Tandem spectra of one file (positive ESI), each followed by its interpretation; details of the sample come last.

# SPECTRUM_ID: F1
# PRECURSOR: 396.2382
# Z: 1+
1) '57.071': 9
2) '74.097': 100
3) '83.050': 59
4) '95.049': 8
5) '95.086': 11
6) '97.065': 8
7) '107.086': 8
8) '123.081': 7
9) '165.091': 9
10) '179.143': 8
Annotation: Assigned ions: 95.086 C7H11+, 83.050 C5H7O+, 74.097 C4H12N+. Tentative composition C21H34NO6+. Retention 7.4 min.

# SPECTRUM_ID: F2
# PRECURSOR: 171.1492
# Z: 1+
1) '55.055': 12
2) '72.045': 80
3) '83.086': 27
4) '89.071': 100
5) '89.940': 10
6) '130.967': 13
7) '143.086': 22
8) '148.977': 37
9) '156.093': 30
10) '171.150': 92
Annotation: Fragments: 89.071 C3H9N2O+, 83.086 C6H11+, 72.045 C3H6NO+. [M+H]+ of C9H18N2O; best candidate, uncertain: 3-Cyclohexyl-1,1-dimethylurea, CN(C)C(=O)NC1CCCCC1. Retention 8.7 min.
Candidates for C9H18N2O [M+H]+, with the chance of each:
  3-Cyclohexyl-1,1-dimethylurea, CN(C)C(=O)NC1CCCCC1 0.54
  other 0.46

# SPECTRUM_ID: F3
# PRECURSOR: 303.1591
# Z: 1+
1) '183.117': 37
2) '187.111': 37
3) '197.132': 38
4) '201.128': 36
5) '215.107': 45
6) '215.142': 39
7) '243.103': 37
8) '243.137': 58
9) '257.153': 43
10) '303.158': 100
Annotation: Peaks explained: 243.103 C15H15O3+, 215.107 C14H15O2+, 197.132 C15H17+. Ion formula C18H23O4+; adduct and structure open. Retention 7.4 min.

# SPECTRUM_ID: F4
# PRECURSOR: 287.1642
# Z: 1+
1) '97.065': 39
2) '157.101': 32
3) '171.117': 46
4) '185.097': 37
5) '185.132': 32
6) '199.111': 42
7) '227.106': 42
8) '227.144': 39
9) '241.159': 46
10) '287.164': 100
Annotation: Ion formula C18H23O3+; adduct and structure open. A better scan would help confirm this. Retention 8.4 min.

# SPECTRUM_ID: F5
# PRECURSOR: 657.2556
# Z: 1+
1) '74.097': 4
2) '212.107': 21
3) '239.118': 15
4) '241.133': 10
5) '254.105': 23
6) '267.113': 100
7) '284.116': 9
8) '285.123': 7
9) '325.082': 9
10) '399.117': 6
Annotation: Fragment formulas: 267.113 C16H15N2O2+, 212.107 C14H14NO+. Tentative composition C35H37N4O9+. Retention 8.5 min.

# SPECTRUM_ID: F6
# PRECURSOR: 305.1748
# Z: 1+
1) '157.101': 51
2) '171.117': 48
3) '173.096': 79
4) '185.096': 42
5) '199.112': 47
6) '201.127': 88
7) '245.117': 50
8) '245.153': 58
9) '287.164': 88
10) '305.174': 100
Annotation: Peaks explained: 245.153 C16H21O2+, 245.117 C15H17O3+, 201.127 C14H17O+, 173.096 C12H13O+, 171.117 C13H15+, 157.101 C12H13+. Ion formula C18H25O4+; adduct and structure open. Retention 6.6 min.

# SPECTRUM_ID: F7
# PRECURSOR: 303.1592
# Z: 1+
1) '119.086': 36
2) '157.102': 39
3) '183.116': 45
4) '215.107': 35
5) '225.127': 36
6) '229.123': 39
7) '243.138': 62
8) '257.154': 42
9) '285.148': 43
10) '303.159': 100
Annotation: Tentative composition C18H23O4+. Retention 8.2 min.

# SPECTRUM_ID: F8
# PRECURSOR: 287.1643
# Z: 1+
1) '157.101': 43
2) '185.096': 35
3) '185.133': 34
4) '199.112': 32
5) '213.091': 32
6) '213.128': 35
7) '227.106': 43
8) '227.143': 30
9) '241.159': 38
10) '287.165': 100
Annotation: Fragment formulas: 241.159 C17H21O+, 213.128 C15H17O+, 185.096 C13H13O+, 157.101 C12H13+. Ion formula C18H23O3+; adduct and structure open. Retention 8.6 min.

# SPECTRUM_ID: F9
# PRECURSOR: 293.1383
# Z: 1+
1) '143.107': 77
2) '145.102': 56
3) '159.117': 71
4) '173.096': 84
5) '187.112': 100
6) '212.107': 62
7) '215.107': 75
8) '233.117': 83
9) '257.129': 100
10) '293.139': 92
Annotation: Fragments: 187.112 C13H15O+, 173.096 C12H13O+. Ion formula C16H21O5+; adduct and structure open. Retention 6.4 min.

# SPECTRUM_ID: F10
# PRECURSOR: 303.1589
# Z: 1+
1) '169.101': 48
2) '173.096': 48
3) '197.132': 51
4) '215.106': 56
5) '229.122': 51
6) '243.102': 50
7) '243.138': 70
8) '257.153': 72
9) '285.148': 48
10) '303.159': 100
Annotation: Assigned ions: 243.138 C16H19O2+, 229.122 C15H17O2+, 215.106 C14H15O2+, 197.132 C15H17+. Ion formula C18H23O4+; adduct and structure open. Retention 6.5 min.

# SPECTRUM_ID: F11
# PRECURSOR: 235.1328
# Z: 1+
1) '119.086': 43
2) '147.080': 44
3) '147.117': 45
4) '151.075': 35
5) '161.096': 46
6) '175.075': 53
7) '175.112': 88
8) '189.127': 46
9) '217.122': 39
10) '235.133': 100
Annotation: Main product ions: 189.127 C13H17O+, 175.112 C12H15O+, 175.075 C11H11O2+, 161.096 C11H13O+, 147.117 C11H15+, 147.080 C10H11O+. Likely formula C14H18O3 ([M+H]+, ion C14H19O3+). Retention 6.8 min.

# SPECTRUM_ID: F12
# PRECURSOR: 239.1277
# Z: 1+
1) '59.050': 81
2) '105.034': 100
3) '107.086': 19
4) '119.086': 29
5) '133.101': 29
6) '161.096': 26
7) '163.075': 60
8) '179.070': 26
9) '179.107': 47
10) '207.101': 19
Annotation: Main product ions: 163.075 C10H11O2+, 105.034 C7H5O+, 59.050 C3H7O+. Likely formula C13H18O4 ([M+H]+, ion C13H19O4+). Retention 6.8 min.

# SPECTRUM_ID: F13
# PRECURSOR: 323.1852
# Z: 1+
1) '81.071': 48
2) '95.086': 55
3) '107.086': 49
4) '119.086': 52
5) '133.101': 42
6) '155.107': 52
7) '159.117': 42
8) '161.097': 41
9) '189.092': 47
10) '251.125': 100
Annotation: Assigned ions: 155.107 C9H15O2+, 119.086 C9H11+, 95.086 C7H11+. Tentative composition C18H27O5+. Retention 8.7 min.

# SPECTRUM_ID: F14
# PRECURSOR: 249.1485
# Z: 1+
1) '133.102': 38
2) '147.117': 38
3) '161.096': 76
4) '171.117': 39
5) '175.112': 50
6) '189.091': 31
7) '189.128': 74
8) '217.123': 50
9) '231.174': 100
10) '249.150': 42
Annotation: Peaks explained: 217.123 C14H17O2+, 189.128 C13H17O+, 175.112 C12H15O+, 161.096 C11H13O+. Likely formula C15H20O3 ([M+H]+, ion C15H21O3+). Retention 8.4 min.

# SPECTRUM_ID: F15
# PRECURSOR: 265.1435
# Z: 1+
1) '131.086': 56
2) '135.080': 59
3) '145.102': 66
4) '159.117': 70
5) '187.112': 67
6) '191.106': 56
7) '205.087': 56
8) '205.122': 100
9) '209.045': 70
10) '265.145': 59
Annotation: Fragments: 205.122 C13H17O2+, 159.117 C12H15+. [M+H]+ of C15H20O4; a weak lead is CC(C(=O)O)=C1CCC2(C)CCC(=O)C(C)C2C1=O or something close to it. Retention 7.1 min.

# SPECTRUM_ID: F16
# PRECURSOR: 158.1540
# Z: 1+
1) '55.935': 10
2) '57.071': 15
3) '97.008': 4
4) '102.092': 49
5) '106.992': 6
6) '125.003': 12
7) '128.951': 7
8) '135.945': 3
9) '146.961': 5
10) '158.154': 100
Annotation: Assigned ions: 102.092 C5H12NO+, 57.071 C4H9+. Likely formula C9H19NO ([M+H]+, ion C9H20NO+). Retention 7.4 min.
Candidates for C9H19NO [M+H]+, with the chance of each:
  3-methyl-N-(2-methylpropyl)butanamide, CC(C)CNC(=O)CC(C)C 0.06
  N-(2-methylpropyl)pentanamide, CCCCC(=O)NCC(C)C 0.06
  N,N-dibutylformamide, CCCCN(C=O)CCCC 0.05
  other 0.83

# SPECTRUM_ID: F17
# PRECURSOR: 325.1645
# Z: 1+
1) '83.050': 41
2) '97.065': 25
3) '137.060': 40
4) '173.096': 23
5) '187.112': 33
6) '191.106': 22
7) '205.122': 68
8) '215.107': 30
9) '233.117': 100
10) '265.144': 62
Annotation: Assigned ions: 265.144 C15H21O4+, 233.117 C14H17O3+, 205.122 C13H17O2+, 187.112 C13H15O+, 137.060 C8H9O2+, 83.050 C5H7O+. Likely formula C17H24O6 ([M+H]+, ion C17H25O6+). Retention 7.2 min.

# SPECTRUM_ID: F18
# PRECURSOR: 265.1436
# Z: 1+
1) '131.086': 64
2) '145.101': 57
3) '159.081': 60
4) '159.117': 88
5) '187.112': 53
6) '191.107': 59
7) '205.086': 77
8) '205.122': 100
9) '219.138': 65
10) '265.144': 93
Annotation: Main product ions: 219.138 C14H19O2+, 205.086 C12H13O3+, 191.107 C12H15O2+, 159.117 C12H15+, 159.081 C11H11O+, 131.086 C10H11+. Ion formula C15H21O4+; adduct and structure open. Retention 7.0 min.

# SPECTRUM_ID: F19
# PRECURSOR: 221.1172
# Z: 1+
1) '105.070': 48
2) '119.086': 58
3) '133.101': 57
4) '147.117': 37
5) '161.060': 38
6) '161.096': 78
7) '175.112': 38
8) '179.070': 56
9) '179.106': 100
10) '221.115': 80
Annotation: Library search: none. Formula: undetermined. Neutral losses: C2H2O to 179.106, C3H6 to 179.070, CH2O2 to 175.112, C2H4O2 to 161.096. By mass alone: 147.117 C11H15+, 133.101 C10H13+, 119.086 C9H11+, 105.070 C8H9+. Retention 7.4 min.

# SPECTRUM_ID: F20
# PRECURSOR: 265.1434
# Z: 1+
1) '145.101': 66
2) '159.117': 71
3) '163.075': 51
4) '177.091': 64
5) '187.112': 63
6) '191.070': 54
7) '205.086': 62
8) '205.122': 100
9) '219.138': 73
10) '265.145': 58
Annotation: Assigned ions: 219.138 C14H19O2+, 159.117 C12H15+, 145.101 C11H13+. Ion formula C15H21O4+; adduct and structure open. Retention 6.8 min.

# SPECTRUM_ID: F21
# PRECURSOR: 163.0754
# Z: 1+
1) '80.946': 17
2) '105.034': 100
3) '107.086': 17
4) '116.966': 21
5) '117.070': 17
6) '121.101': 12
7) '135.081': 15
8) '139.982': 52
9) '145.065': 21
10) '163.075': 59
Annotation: Peaks explained: 145.065 C10H9O+, 117.070 C9H9+, 107.086 C8H11+, 105.034 C7H5O+. Likely formula C10H10O2 ([M+H]+, ion C10H11O2+). Retention 6.4 min.
Candidates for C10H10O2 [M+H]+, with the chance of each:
  Benzoylacetone, CC(=O)CC(=O)c1ccccc1 0.06
  4-oxo-4-phenylbutanal, O=CCCC(=O)c1ccccc1 0.03
  Allyl benzoate, C=CCOC(=O)c1ccccc1 0.03
  other 0.88

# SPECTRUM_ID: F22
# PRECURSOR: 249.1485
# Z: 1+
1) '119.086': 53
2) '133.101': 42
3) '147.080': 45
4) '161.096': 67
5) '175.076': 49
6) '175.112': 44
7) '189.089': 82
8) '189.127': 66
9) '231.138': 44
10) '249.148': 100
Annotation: Fragment formulas: 231.138 C15H19O2+, 189.127 C13H17O+, 175.076 C11H11O2+, 161.096 C11H13O+, 147.080 C10H11O+, 119.086 C9H11+. Likely formula C15H20O3 ([M+H]+, ion C15H21O3+). Retention 6.9 min.

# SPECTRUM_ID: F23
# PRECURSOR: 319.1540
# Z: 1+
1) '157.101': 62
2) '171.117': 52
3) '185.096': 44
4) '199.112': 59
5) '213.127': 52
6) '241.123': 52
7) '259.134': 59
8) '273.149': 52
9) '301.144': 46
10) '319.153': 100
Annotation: Fragments: 273.149 C17H21O3+, 259.134 C16H19O3+, 241.123 C16H17O2+, 213.127 C15H17O+, 199.112 C14H15O+, 157.101 C12H13+. Likely formula C18H22O5 ([M+H]+, ion C18H23O5+). Retention 6.7 min.

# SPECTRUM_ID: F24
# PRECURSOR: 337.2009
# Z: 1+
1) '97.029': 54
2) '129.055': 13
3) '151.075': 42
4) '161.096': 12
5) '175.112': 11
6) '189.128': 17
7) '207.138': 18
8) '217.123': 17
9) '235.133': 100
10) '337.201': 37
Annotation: Peaks explained: 235.133 C14H19O3+, 207.138 C13H19O2+, 151.075 C9H11O2+, 97.029 C5H5O2+. Likely formula C19H28O5 ([M+H]+, ion C19H29O5+). Retention 6.8 min.

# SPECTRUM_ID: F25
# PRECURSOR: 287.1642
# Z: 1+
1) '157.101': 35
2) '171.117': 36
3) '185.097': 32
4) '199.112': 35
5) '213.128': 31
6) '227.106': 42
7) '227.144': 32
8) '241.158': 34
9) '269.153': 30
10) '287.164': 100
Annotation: Main product ions: 171.117 C13H15+, 157.101 C12H13+. Ion formula C18H23O3+; adduct and structure open. Retention 8.5 min.

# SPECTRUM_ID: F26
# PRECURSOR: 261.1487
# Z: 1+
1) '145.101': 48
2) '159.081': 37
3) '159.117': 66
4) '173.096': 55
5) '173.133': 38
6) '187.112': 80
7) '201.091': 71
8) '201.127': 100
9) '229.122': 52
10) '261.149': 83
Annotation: Fragments: 201.091 C13H13O2+, 187.112 C13H15O+. Ion formula C16H21O3+; adduct and structure open. Retention 8.3 min.

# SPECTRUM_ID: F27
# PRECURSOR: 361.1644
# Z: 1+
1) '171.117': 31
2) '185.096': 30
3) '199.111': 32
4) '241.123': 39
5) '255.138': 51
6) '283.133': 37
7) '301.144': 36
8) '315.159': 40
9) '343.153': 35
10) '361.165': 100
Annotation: Fragments: 315.159 C19H23O4+, 301.144 C18H21O4+, 283.133 C18H19O3+, 255.138 C17H19O2+, 241.123 C16H17O2+, 171.117 C13H15+. Likely formula C20H24O6 ([M+H]+, ion C20H25O6+). Retention 6.7 min.

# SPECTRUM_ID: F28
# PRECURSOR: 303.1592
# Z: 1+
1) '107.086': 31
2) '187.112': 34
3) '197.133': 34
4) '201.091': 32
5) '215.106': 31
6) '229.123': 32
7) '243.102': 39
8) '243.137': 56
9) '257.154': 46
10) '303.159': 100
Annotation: Fragments: 257.154 C17H21O2+, 243.102 C15H15O3+. Ion formula C18H23O4+; adduct and structure open. Retention 7.7 min.

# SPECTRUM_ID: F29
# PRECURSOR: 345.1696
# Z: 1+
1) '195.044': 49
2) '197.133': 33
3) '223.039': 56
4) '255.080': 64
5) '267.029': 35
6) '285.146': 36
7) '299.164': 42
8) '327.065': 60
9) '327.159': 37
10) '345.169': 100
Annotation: Peaks explained: 299.164 C19H23O3+, 197.133 C15H17+. Likely formula C20H24O5 ([M+H]+, ion C20H25O5+). Retention 6.6 min.

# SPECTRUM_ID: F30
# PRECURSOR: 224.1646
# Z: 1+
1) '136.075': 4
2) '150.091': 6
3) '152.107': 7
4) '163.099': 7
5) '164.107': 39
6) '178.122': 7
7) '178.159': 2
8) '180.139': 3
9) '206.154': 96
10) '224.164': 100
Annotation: Assigned ions: 206.154 C13H20NO+, 178.122 C11H16NO+, 164.107 C10H14NO+. Likely formula C13H21NO2 ([M+H]+, ion C13H22NO2+). Retention 7.5 min.

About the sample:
Source given for the study: environmental samples
Mass spectrometer: Q Exactive HF
Preparation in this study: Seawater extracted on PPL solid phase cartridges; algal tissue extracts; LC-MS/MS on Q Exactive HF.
Water position: Mid_water
Material: seawater dissolved organic matter
Extract: PPL solid phase extraction
Setting: kelp forest site 1
Study: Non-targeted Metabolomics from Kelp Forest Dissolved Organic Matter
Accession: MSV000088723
